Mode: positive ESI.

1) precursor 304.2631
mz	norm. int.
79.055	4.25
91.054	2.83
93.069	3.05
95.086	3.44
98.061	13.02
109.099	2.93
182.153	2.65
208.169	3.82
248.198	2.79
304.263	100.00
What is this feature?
Composition C20H34NO+; not identified further. tR 6.2 min.

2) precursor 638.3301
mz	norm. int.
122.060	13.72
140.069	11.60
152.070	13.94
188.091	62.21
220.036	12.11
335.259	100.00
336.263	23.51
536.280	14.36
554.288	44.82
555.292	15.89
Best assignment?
Tentatively Hexosyl LPE 18:3, CCC=CCC=CCC=CCCCCCCCC(=O)OC(CO)COP(=O)(O)OCCNC1OC(CO)C(O)C(O)C1O or a related isomer (C29H52NO12P, [M+H]+). Class: Glycerophospholipids. tR 6.4 min.
Possible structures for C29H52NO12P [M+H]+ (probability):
  19% Hexosyl LPE 18:3, CCC=CCC=CCC=CCCCCCCCC(=O)OC(CO)COP(=O)(O)OCCNC1OC(CO)C(O)C(O)C1O
  7% CCC=CCC=CCC=CCCCCCCCC(=O)OCC(O)COP(=O)(O)OCCNCC1(O)OCC(O)C(O)C1O (in silico)
  4% CCC=CCC=CCC=CCCCCCCCC(=O)OC(CO)COP(=O)(O)OCCNCC1(O)OCC(O)C(O)C1O (in silico)
  70% other
Peaks:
  554.288 C28H45NO8P+
  536.280 C21H47NO12P+
  335.259 C21H35O3+
  220.036 C7H11NO5P+
  188.091 C8H14NO4+
  152.070 C8H10NO2+
  140.069 C7H10NO2+
  122.060 C7H8NO+

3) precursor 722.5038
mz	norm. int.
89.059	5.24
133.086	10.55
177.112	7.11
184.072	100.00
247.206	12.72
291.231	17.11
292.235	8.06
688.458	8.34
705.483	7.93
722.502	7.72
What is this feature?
Fragments with one fitting formula: 133.086 C6H13O3+, 89.059 C4H9O2+. Formula: undetermined. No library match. tR 7.6 min.

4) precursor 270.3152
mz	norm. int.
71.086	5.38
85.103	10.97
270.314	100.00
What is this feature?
Composition C18H40N+; not identified further. tR 7.9 min.

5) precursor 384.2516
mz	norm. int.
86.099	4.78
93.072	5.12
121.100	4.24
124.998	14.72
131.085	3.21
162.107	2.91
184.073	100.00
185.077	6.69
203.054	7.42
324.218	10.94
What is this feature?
Tentative composition C17H39NO6P+. Class: Glycerophospholipids. tR 8.1 min.
Peaks:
  184.073 C5H15NO4P+

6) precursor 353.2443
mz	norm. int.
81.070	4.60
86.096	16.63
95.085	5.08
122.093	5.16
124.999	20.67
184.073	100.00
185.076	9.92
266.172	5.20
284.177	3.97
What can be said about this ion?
Fragments with one fitting formula: 95.085 C7H11+, 86.096 C5H12N+. Tentative formulas, best first: C19H33N2O4+ 0.10. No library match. tR 8.2 min.

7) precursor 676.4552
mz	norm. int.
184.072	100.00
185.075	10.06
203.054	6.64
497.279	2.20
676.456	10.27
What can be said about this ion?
Tentative composition C35H67NO9P+. Class: Glycerophospholipids. tR 8.3 min.
Peaks:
  676.456 C35H67NO9P+ (precursor)
  203.054 C8H11O6+
  184.072 C5H15NO4P+

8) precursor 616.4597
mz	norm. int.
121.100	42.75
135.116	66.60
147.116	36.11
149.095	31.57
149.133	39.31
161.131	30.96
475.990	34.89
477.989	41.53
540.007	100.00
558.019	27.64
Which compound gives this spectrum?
Fragments with one fitting formula: 147.116 C11H15+, 135.116 C10H15+, 121.100 C9H13+. Formula: undetermined. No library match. tR 8.3 min.

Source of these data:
Source given for the study: food metagenome
Acquired on: maXis
Preparation in this study: Ethanol extraction of food samples; C18 reversed-phase UHPLC on a Bruker maXis Impact, positive-mode LC-MS/MS.
Extract: ethanol
Food group: Pine_nuts_Pignolias
Method: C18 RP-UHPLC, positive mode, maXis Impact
Material: pine nuts from club med salad
Dataset: GFOP - Food - Plate15 grain
Repository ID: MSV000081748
